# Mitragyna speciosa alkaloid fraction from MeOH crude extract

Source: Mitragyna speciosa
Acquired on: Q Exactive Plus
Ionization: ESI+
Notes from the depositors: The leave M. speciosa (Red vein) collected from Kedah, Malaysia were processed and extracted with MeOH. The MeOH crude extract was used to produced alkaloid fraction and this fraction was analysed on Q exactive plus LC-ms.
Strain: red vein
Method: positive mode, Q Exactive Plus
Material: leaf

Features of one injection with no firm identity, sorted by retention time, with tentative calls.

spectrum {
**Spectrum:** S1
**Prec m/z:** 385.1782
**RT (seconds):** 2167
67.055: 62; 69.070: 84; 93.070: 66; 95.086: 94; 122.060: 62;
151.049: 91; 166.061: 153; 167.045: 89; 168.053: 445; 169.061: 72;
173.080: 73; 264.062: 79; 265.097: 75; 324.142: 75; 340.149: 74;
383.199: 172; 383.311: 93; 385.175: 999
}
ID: Fragments with one fitting formula: 95.086 C7H11+, 93.070 C7H9+, 69.070 C5H9+, 67.055 C5H7+. No confident formula. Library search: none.

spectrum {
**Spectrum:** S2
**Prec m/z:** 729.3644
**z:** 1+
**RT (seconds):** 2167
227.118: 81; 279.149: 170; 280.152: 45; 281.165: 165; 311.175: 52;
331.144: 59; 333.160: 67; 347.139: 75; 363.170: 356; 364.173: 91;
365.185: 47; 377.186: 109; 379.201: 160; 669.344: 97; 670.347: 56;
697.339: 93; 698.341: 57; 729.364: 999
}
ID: Neutral losses: CH4O to 697.339, C2H4O2 to 669.344. No confident formula. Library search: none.

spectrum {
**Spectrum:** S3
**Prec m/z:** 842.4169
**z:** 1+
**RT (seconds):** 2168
69.070: 459 (C5H9+); 83.049: 242 (C5H7O+); 101.060: 227 (C5H9O2+); 111.044: 938 (C6H7O2+); 129.055: 340 (C6H9O3+);
149.023: 364 (C8H5O3+); 155.070: 999 (C8H11O3+); 163.039: 467 (C9H7O3+); 173.081: 757 (C8H13O4+); 187.096: 440 (C9H15O4+);
193.049: 706 (C10H9O4+); 207.065: 611 (C11H11O4+); 215.128: 303 (C11H19O4+); 217.107: 215 (C10H17O5+); 229.144: 263 (C12H21O4+);
237.076: 165 (C12H13O5+); 249.112: 292 (C14H17O4+); 421.185: 188 (C22H29O8+)
}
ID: Tentative composition C41H64NO17+. (p = 0.66)

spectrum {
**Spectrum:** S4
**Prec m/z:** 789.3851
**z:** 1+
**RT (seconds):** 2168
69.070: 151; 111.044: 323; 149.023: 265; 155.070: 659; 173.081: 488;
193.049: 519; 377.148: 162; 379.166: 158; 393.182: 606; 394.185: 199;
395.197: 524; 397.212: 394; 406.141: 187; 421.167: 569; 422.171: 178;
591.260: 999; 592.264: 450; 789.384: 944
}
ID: Possibly a dimer of the ion at 395.197. Fragments with one fitting formula: 111.044 C6H7O2+, 69.070 C5H9+. No confident formula. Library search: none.

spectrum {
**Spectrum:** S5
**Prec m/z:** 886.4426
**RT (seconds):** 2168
69.070: 293 (C5H9+); 83.049: 215 (C5H7O+); 101.060: 167 (C5H9O2+); 111.044: 613 (C6H7O2+); 129.055: 218 (C6H9O3+);
149.023: 300 (C8H5O3+); 155.070: 999 (C8H11O3+); 163.039: 398 (C9H7O3+); 173.081: 799 (C8H13O4+); 187.096: 213 (C9H15O4+);
193.049: 502 (C10H9O4+); 207.065: 512 (C11H11O4+); 215.128: 132 (C11H19O4+); 217.107: 256 (C10H17O5+); 229.143: 154 (C12H21O4+);
249.112: 269 (C14H17O4+); 259.154: 111 (C13H23O5+); 421.185: 171 (C22H29O8+)
}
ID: Tentative composition C43H68NO18+. (p = 0.68).
Candidates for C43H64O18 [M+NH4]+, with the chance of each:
- COC(=O)C=C1CC2C=CC(C)(C)C3(O)OC(CC(=CC(=O)OC)C3OC(=O)O)CC(C(C)O)OC(=O)CC(O)CC3CC(OC(=O)C(C)(C)C)C(C)(C)C(O)(CC(C1)O2)O3 (0.29)
- CCCC(=O)OC1CC2CC(O)CC(=O)OC(C(C)O)CC3CC(=CC(=O)OC)C(OC(=O)CO)C(O)(O3)C(C)(C)C=CC3CC(=CC(=O)OC)CC(CC(O)(O2)C1(C)C)O3 (in silico) (0.03)
- not listed (0.68)

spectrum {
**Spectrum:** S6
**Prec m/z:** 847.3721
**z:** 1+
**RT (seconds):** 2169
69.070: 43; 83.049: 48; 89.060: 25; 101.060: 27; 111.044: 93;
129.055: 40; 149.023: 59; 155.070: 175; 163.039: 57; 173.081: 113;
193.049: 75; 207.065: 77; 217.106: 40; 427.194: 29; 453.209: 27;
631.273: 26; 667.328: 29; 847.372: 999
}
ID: Fragments with one fitting formula: 101.060 C5H9O2+, 89.060 C4H9O2+, 83.049 C5H7O+, 69.070 C5H9+. No confident formula. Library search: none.

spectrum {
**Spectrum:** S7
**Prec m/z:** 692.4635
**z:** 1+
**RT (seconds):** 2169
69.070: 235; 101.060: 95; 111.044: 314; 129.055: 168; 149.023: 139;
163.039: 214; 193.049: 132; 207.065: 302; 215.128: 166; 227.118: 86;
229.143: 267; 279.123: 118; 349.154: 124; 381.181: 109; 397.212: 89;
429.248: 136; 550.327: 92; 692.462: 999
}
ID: Fragments with one fitting formula: 69.070 C5H9+. No confident formula. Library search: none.

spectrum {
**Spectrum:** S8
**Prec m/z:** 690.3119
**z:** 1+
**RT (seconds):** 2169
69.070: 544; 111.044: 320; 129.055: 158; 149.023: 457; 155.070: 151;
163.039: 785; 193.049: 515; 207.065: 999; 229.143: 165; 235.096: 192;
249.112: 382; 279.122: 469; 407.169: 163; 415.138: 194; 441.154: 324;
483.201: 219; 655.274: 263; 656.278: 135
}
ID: Neutral losses: H2O + NH3 to 655.274. Fragments with one fitting formula: 69.070 C5H9+. Tentative formulas, best first: C35H48NO13+ (97% of fragment height). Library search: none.

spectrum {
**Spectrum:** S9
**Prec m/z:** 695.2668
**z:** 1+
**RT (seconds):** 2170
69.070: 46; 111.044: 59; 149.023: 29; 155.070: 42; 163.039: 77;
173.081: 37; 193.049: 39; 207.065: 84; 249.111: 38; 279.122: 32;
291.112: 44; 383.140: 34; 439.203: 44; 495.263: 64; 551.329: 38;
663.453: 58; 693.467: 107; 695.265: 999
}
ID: Fragments with one fitting formula: 69.070 C5H9+. No confident formula. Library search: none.

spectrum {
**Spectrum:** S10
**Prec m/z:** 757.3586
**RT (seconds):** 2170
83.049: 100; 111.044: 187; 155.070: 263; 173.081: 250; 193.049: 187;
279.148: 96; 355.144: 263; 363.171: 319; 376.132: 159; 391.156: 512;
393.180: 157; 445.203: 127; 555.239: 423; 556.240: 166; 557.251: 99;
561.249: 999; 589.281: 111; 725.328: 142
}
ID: Fragments with one fitting formula: 83.049 C5H7O+. No confident formula. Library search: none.

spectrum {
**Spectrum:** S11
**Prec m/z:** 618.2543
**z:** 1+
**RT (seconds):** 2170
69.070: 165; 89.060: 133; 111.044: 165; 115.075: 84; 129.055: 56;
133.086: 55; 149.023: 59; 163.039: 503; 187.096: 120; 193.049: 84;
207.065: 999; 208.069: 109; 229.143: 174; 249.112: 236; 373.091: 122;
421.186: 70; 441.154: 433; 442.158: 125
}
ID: Fragments with one fitting formula: 89.060 C4H9O2+, 69.070 C5H9+. No confident formula. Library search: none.

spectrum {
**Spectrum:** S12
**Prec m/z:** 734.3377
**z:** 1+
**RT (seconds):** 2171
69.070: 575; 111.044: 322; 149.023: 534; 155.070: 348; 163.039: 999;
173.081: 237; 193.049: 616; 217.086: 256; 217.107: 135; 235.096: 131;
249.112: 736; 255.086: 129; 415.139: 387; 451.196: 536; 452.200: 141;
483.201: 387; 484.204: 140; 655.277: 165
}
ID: Fragments with one fitting formula: 69.070 C5H9+. Tentative formulas, best first: C37H52NO14+ (100% of fragment height). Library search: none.

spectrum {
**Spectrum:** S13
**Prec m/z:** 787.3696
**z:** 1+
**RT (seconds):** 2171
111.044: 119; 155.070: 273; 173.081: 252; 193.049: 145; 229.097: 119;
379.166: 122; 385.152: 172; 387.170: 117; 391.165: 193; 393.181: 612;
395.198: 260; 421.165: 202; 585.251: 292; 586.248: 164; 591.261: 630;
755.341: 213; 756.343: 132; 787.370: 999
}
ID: Neutral losses: CH4O to 755.341. No confident formula. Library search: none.

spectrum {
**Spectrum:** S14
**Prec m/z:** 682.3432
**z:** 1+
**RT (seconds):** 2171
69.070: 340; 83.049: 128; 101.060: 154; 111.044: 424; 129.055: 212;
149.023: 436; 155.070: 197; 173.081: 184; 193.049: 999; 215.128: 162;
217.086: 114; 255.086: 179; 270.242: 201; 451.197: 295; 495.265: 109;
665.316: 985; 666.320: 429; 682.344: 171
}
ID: Neutral losses: NH3 to 665.316. Fragments with one fitting formula: 83.049 C5H7O+, 69.070 C5H9+. No confident formula. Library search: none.

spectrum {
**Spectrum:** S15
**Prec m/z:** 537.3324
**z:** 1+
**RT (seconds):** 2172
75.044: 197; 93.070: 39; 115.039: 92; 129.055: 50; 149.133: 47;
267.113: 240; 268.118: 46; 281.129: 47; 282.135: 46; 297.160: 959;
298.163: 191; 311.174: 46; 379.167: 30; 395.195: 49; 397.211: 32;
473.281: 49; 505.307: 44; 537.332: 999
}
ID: Fragments with one fitting formula: 115.039 C5H7O3+, 75.044 C3H7O2+. Tentative formulas, best first: C32H45N2O5+ (92% of fragment height). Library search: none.
